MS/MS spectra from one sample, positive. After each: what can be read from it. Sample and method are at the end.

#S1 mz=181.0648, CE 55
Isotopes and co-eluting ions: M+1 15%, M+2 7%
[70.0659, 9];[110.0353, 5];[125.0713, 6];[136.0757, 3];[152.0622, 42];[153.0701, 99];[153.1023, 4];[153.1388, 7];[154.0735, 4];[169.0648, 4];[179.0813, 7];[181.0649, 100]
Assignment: Tentative composition C13H9O+. The call may need more than this one scan. (p = 0.84). Retention time: 1.1 min.
Candidates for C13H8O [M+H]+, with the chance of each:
  Fluorenone, O=C1c2ccccc2-c2ccccc21 (35%)
  Phenalen-1-one, O=C1C=Cc2cccc3cccc1c23 (6%)
  not listed (59%)

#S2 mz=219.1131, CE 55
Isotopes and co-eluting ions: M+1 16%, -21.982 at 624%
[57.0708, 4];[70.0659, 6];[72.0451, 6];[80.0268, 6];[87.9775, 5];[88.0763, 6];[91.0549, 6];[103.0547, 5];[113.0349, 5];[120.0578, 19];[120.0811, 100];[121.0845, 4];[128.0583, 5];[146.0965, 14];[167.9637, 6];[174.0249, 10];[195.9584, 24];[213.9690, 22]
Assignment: C12H15N2O2+; most likely C12H14N2O2 as [M+H]+. No structure assigned. (p = 0.85). Retention time: 1.1 min.
Candidates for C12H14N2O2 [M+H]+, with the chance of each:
  Cyclo(L-Phe-Ala), CC1NC(=O)C(Cc2ccccc2)NC1=O (22%)
  not listed (78%)

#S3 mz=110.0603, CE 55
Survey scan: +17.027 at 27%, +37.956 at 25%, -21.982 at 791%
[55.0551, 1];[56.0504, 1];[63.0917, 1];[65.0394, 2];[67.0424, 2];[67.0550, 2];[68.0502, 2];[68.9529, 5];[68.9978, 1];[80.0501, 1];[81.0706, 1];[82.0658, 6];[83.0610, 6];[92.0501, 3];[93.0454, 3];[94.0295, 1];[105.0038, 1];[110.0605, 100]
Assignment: C6H8NO+; most likely C6H7NO as [M+H]+. No structure assigned. (p = 0.79). Retention time: 1.2 min.

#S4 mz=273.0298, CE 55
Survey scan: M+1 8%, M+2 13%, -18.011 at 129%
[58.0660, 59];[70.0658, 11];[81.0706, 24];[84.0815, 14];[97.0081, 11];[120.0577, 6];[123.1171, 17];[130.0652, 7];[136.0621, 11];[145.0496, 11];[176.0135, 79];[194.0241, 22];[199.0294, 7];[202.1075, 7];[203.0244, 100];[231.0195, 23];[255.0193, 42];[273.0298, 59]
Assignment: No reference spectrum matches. No confident formula. Neutral losses: H2O to 255.0193, C2H2O to 231.0195. Low-mass fragments fit 81.0706 C6H9+, 70.0658 C4H8N+. Retention time: 1.2 min.

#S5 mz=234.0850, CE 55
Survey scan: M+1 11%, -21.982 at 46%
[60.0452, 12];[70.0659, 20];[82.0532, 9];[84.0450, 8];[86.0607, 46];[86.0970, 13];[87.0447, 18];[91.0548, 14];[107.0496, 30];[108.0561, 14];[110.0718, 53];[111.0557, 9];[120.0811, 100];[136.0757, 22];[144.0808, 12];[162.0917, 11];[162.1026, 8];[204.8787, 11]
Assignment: C9H13N3NaO3+; most likely C9H13N3O3 as [M+Na]+. No structure assigned. This ion alone may not settle the call. (p = 0.79). Retention time: 1.2 min.

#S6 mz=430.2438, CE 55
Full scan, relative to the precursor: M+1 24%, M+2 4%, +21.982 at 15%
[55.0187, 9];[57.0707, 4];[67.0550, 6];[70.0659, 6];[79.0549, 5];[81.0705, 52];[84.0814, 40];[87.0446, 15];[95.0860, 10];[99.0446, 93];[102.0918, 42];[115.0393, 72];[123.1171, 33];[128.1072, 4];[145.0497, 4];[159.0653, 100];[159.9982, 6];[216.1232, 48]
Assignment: [M+H]+ of C21H35NO8; a weak lead is COC(=O)CCC(=O)OCCN1C(C)(C)CC(OC(=O)CCC(=O)OC)CC1(C)C or something close to it. (p = 0.52). Retention time: 1.2 min.
Candidates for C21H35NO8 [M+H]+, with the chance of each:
  COC(=O)CCC(=O)OCCN1C(C)(C)CC(OC(=O)CCC(=O)OC)CC1(C)C (44%)
  not listed (56%)

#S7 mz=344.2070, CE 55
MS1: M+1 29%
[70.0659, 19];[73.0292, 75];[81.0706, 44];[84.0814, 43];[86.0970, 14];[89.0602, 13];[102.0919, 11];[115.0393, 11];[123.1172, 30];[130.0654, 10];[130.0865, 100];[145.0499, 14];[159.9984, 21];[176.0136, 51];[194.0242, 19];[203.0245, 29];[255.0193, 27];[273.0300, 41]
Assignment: Ion formula C17H30NO6+; adduct and structure open. This scan alone may not settle the call. (p = 0.95). Retention time: 1.2 min.

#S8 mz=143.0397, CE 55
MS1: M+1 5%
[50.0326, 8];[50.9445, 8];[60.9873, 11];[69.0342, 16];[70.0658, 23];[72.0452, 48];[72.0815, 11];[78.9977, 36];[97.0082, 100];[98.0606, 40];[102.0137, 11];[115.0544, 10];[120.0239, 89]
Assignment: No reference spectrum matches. No confident formula. Low-mass fragments fit 98.0606 C5H8NO+, 70.0658 C4H8N+, 69.0342 C4H5O+. Retention time: 1.3 min.

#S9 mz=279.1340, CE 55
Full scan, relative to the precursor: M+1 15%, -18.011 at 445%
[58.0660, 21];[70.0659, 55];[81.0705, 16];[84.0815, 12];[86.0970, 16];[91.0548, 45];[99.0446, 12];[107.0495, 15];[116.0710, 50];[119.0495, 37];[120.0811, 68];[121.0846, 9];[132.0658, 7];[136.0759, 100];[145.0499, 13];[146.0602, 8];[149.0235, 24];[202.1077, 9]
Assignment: [M+H]+ of C14H18N2O4; a weak lead is tyrosyl-proline, NC(Cc1ccc(O)cc1)C(=O)N1CCCC1C(=O)O or something close to it. Likely class: Carboxylic acids and derivatives. (p = 0.63). Retention time: 1.3 min.
Candidates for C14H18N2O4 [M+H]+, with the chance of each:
  tyrosyl-proline, NC(Cc1ccc(O)cc1)C(=O)N1CCCC1C(=O)O (63%)
  NC(Cc1ccccc1)C(=O)N1CC(O)CC1C(=O)O (4%)
  not listed (33%)

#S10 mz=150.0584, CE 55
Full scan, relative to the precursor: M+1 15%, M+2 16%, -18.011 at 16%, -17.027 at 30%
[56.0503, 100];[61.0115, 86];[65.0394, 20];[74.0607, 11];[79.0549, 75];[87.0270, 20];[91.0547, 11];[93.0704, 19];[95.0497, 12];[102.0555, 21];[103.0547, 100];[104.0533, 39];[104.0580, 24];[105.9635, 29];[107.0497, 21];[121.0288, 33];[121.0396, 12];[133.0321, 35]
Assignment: Likely Methionine, CSCCC(N)C(=O)O (C5H11NO2S, [M+H]+). (p = 0.81). Retention time: 1.3 min.
Candidates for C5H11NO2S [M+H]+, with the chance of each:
  Methionine, CSCCC(N)C(=O)O (81%)
  not listed (19%)

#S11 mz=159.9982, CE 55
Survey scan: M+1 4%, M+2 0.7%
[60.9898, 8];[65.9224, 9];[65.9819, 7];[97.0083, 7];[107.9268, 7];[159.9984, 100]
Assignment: Likely inorganic or metal-containing ion. (p = 0.65). Retention time: 1.3 min.

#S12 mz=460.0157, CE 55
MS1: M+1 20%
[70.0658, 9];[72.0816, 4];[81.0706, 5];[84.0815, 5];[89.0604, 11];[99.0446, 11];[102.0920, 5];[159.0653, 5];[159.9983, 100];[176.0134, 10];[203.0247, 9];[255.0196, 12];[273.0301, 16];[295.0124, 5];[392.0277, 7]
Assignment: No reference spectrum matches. No confident formula. Low-mass fragments fit 99.0446 C5H7O2+, 89.0604 C4H9O2+, 70.0658 C4H8N+. Retention time: 1.3 min.

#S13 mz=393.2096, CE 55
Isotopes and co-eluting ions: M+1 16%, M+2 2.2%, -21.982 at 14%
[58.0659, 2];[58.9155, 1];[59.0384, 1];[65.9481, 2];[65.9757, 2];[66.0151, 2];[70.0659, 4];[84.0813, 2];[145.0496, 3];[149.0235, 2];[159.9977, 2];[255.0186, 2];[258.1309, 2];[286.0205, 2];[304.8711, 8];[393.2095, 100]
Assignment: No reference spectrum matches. No confident formula. Low-mass fragments fit 84.0813 C5H10N+, 70.0659 C4H8N+. Retention time: 1.3 min.

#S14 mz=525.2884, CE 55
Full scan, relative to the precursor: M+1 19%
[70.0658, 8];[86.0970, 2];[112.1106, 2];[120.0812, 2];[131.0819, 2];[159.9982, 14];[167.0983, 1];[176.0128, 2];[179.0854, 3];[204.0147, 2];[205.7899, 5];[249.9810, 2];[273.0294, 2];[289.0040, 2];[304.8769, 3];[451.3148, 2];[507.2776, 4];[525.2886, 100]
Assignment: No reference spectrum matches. No confident formula. Low-mass fragments fit 120.0812 C8H10N+, 86.0970 C5H12N+, 70.0658 C4H8N+. Retention time: 1.3 min.

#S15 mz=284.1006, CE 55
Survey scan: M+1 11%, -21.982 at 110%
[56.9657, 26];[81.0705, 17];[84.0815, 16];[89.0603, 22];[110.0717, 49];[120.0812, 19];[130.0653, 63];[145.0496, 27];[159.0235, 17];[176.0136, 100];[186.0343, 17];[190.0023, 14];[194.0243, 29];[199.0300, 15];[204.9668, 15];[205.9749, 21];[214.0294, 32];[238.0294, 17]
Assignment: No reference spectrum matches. No confident formula. Low-mass fragments fit 130.0653 C9H8N+, 110.0717 C5H8N3+, 89.0603 C4H9O2+. Retention time: 1.3 min.

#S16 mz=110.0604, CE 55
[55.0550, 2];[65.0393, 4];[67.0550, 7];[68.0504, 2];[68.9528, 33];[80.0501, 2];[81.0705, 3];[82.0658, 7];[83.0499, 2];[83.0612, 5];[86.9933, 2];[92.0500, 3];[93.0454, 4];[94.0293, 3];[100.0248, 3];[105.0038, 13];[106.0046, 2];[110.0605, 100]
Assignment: Ion formula C6H8NO+; adduct and structure open. This scan alone may not settle the call. The spectrum may be mixed. Retention time: 1.3 min.

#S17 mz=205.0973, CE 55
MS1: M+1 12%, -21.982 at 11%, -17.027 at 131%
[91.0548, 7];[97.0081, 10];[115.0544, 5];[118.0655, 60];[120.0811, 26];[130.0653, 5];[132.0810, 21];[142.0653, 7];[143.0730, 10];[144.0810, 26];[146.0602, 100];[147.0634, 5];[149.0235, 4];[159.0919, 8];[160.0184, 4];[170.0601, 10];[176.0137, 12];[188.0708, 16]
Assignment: [M+H]+ of C11H12N2O2; probably Tryptophan, NC(Cc1c[nH]c2ccccc12)C(=O)O or a near isomer. Likely class: Indoles and derivatives. (p = 0.80). Retention time: 1.4 min.
Candidates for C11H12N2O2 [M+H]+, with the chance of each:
  Tryptophan, NC(Cc1c[nH]c2ccccc12)C(=O)O (34%)
  not listed (66%)

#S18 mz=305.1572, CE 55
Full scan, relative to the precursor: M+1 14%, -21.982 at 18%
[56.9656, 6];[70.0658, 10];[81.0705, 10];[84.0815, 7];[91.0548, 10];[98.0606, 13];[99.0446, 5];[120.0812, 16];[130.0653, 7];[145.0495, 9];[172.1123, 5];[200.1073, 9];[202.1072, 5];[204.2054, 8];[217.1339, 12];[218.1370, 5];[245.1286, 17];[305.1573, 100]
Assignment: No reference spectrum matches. No confident formula. Low-mass fragments fit 120.0812 C8H10N+, 98.0606 C5H8NO+, 70.0658 C4H8N+. Retention time: 1.4 min.

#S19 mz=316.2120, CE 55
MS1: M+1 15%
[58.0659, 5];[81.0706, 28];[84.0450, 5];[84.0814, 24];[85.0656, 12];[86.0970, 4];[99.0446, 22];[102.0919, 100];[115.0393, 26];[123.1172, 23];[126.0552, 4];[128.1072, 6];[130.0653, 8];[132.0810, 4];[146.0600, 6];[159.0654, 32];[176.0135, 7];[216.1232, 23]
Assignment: [M+H]+ of C16H29NO5; best candidate, uncertain: COC(=O)CCC(=O)OCCN1C(C)(C)CC(O)CC1(C)C. (p = 0.53). Retention time: 1.4 min.
Candidates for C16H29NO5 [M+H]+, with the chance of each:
  COC(=O)CCC(=O)OCCN1C(C)(C)CC(O)CC1(C)C (53%)
  CC1(C)CC(O)CC(C)(C)N1CCOC(=O)CCCC(=O)O (in silico) (4%)
  not listed (43%)

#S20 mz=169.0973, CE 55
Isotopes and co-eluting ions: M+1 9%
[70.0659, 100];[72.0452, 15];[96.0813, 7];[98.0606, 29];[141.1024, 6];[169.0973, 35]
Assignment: Likely Cyclo(-Ala-Pro), CC1N=C(O)C2CCCN2C1=O (C8H12N2O2, [M+H]+). (p = 0.71). Retention time: 1.4 min.
Candidates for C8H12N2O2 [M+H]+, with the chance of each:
  Cyclo(-Ala-Pro), CC1N=C(O)C2CCCN2C1=O (71%)
  not listed (29%)

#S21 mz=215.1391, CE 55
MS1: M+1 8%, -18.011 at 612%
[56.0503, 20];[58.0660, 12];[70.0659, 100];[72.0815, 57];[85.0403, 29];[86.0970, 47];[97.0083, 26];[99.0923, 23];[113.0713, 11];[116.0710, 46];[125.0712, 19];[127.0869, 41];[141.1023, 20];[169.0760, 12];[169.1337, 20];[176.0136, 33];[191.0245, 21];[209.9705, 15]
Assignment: C10H19N2O3+; most likely C10H18N2O3 as [M+H]+. No structure assigned. Likely class: Carboxylic acids and derivatives. (p = 0.86). Retention time: 1.4 min.

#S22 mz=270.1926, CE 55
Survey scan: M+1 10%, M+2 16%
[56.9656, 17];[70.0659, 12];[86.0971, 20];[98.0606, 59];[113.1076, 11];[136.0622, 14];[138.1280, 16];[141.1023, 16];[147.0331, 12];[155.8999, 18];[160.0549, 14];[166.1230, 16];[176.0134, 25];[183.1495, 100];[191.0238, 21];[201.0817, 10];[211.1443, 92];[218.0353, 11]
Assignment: [M+H]+ of C12H23N5O2; a weak lead is cyclo(L-Leu-Arg), CC(C)CC1NC(=O)C(CCCNC(=N)N)NC1=O or something close to it. (p = 0.51). Retention time: 1.4 min.
Candidates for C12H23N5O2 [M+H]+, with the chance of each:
  cyclo(L-Leu-Arg), CC(C)CC1NC(=O)C(CCCNC(=N)N)NC1=O (44%)
  CCC(C)C1NC(=O)C(CCCNC(=N)N)NC1=O (in silico) (7%)
  not listed (49%)

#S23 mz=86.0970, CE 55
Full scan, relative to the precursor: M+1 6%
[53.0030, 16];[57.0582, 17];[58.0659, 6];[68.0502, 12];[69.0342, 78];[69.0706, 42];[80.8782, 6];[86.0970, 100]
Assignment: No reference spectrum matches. No confident formula. Neutral losses: NH3 to 69.0706. Low-mass fragments fit 69.0706 C5H9+, 58.0659 C3H8N+. Retention time: 1.4 min.

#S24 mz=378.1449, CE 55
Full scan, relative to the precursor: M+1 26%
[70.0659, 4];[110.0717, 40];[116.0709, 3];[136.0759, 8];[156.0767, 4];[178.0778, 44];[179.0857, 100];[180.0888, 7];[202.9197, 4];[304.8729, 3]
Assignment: [M+H]+ of C21H19N3O4; a weak lead is O=C(NC(Cc1cnc[nH]1)C(=O)O)OCC1c2ccccc2-c2ccccc21 or something close to it. (p = 0.52). Retention time: 1.4 min.
Candidates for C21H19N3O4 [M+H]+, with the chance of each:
  O=C(NC(Cc1cnc[nH]1)C(=O)O)OCC1c2ccccc2-c2ccccc21 (35%)
  NC(Cc1cnc[nH]1)(C(=O)O)C(=O)OCC1c2ccccc2-c2ccccc21 (4%)
  O=C(NC(Cc1ccn[nH]1)C(=O)O)OCC1c2ccccc2-c2ccccc21 (4%)
  O=C(NC(Cn1cccn1)C(=O)O)OCC1c2ccccc2-c2ccccc21 (3%)
  not listed (54%)

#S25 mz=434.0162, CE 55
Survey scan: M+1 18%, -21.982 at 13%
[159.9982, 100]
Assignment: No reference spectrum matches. No confident formula. Retention time: 1.4 min.

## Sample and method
Organism: Bacteroides fragilis
MS platform: Thermo Q-Exactive HF
Study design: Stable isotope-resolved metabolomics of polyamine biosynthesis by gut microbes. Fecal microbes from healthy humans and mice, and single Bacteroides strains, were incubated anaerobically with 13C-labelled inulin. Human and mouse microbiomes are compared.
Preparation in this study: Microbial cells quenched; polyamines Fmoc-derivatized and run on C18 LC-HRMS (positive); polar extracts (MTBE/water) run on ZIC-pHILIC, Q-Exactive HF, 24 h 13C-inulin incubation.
Strain: ATCC 25285
Material: microbial cells
Time: 24 h
Method: Fmoc-derivatization-LC-HRMS
Treatment: 13C-labelled inulin tracer
Title: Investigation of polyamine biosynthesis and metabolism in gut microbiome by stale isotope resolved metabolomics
